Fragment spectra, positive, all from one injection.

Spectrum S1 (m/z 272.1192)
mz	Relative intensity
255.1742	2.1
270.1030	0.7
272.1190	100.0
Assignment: The ion is C18H14N3+. A better scan would help confirm this. RT = 11.4 min

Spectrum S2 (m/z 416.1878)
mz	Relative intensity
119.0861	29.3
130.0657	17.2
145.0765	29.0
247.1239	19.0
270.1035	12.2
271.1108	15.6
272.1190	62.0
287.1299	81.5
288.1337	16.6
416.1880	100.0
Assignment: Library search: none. Ranked ion formulas (unconfirmed): C27H22N5+ (76% of fragment height). By mass alone: 145.0765 C9H9N2+, 130.0657 C9H8N+, 119.0861 C9H11+. Possible markers: 130.0657 (indole methylene). RT = 11.5 min

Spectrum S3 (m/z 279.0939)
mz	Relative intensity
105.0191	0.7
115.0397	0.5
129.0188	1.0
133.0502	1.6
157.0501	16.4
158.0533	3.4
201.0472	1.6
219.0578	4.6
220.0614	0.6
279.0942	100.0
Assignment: Best ion formula, uncertain: C18H16OP+. RT = 11.5 min

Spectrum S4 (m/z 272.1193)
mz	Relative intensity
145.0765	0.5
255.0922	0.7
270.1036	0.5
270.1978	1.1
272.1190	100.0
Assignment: Best ion formula, uncertain: C18H14N3+. RT = 11.6 min

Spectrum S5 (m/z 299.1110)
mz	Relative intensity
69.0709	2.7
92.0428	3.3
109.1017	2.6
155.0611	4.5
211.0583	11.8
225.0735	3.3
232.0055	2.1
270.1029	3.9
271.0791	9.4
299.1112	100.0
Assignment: Likely Triethyl citrate, CCOC(=O)CC(O)(CC(=O)OCC)C(=O)OCC (C12H20O7, [M+Na]+). RT = 11.7 min.
Ranked candidates for C12H20O7 [M+Na]+: Triethyl citrate, CCOC(=O)CC(O)(CC(=O)OCC)C(=O)OCC, p=0.83; not listed, p=0.17
Fragment ions: m/z 69.0709 C5H9+; m/z 109.1017 C8H13+; m/z 211.0583 C8H12NaO5+ (C4H8O2 lost); m/z 225.0735 C9H14NaO5+ (C3H6O2 lost); m/z 271.0791 C10H16NaO7+ (C2H4 lost); m/z 299.1112 precursor

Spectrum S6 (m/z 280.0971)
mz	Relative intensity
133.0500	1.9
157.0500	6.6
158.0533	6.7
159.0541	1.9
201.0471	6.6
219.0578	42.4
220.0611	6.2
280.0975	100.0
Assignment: Best ion formula, uncertain: C18H16OP+. What was isolated is the M+1 isotope of that ion. RT = 11.7 min

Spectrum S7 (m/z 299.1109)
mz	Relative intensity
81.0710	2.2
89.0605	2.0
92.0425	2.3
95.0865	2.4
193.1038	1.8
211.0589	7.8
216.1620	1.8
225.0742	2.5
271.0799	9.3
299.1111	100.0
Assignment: Likely Triethyl citrate, CCOC(=O)CC(O)(CC(=O)OCC)C(=O)OCC or a close isomer (C12H20O7, [M+Na]+). RT = 12.0 min.
Ranked candidates for C12H20O7 [M+Na]+: Triethyl citrate, CCOC(=O)CC(O)(CC(=O)OCC)C(=O)OCC, p=0.44; not listed, p=0.56
Fragment ions: m/z 81.0710 C6H9+; m/z 89.0605 C4H9O2+; m/z 95.0865 C7H11+; m/z 211.0589 C8H12NaO5+ (C4H8O2 lost); m/z 225.0742 C9H14NaO5+ (C3H6O2 lost); m/z 271.0799 C10H16NaO7+ (C2H4 lost); m/z 299.1111 precursor

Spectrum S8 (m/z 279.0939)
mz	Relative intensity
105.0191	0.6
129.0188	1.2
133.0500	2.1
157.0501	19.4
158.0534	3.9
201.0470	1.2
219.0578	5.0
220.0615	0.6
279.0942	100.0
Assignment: Best ion formula, uncertain: C18H16OP+. RT = 12.3 min

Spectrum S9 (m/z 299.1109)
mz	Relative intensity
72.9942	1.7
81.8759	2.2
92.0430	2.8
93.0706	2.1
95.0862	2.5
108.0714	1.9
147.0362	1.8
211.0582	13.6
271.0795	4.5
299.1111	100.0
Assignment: Tentatively Triethyl citrate, CCOC(=O)CC(O)(CC(=O)OCC)C(=O)OCC (C12H20O7, [M+Na]+). RT = 12.4 min.
Ranked candidates for C12H20O7 [M+Na]+: Triethyl citrate, CCOC(=O)CC(O)(CC(=O)OCC)C(=O)OCC, p=0.69; not listed, p=0.31
Fragment ions: m/z 93.0706 C7H9+; m/z 95.0862 C7H11+; m/z 211.0582 C8H12NaO5+ (C4H8O2 lost); m/z 271.0795 C10H16NaO7+ (C2H4 lost); m/z 299.1111 precursor

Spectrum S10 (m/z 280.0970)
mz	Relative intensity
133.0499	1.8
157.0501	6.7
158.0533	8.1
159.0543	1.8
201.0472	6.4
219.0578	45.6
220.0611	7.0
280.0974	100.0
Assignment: Best ion formula, uncertain: C18H16OP+. What was isolated is the M+1 isotope of that ion. RT = 12.4 min

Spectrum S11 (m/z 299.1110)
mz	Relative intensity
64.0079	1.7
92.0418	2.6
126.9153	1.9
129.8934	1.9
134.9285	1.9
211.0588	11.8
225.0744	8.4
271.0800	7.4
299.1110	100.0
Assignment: Likely Triethyl citrate, CCOC(=O)CC(O)(CC(=O)OCC)C(=O)OCC (C12H20O7, [M+Na]+). RT = 12.7 min.
Ranked candidates for C12H20O7 [M+Na]+: Triethyl citrate, CCOC(=O)CC(O)(CC(=O)OCC)C(=O)OCC, p=0.90; not listed, p=0.10
Fragment ions: m/z 211.0588 C8H12NaO5+ (C4H8O2 lost); m/z 225.0744 C9H14NaO5+ (C3H6O2 lost); m/z 271.0800 C10H16NaO7+ (C2H4 lost); m/z 299.1110 precursor

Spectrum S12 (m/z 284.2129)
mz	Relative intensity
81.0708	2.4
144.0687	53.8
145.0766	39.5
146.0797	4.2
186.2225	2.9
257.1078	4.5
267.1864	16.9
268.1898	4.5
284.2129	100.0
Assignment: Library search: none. Ranked ion formulas (unconfirmed): C18H26N3+ (51% of fragment height). Top candidate: [M+H]+ of C18H25N3. Under C18H26N3+: fragments: 267.1864 C18H23N2+, 145.0766 C9H9N2+, 81.0708 C6H9+. Precursor loses NH3 to 267.1864. RT = 12.7 min

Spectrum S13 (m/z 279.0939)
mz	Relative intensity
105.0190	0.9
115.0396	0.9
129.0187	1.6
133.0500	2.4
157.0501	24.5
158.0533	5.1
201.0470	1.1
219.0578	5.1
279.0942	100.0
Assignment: Best ion formula, uncertain: C18H16OP+. RT = 12.8 min

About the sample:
Organism or sample type: Homo sapiens
Acquired on: Q Exactive
Time: 24 h
Treatment: Butyrate
Material: cultured cells
Project: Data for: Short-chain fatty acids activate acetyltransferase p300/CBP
